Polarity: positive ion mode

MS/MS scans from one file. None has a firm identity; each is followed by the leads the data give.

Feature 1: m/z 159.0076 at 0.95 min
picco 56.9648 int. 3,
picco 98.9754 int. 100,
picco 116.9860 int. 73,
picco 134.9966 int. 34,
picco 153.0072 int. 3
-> Reads as inorganic or metal-containing ion.

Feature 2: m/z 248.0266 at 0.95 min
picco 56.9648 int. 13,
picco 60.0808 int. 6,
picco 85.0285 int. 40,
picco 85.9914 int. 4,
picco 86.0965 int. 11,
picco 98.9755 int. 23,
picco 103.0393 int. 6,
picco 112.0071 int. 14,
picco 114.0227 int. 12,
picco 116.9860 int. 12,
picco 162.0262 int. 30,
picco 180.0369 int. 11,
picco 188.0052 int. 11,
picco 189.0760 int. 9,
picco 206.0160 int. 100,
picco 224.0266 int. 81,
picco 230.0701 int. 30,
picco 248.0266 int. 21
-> Probably not a sample metabolite as such: calcium adduct ion, CaC7H14NO4S+.

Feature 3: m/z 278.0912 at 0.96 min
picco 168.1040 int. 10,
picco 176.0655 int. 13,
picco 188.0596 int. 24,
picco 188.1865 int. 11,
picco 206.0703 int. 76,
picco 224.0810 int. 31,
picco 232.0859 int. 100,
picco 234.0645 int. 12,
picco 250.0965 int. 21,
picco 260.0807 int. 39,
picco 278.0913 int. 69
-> Neutral losses: H2O to 260.0807, CO to 250.0965, CH2O2 to 232.0859. Ranked ion formulas (unconfirmed): C7H22NO6P2+ (64% of fragment height). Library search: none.
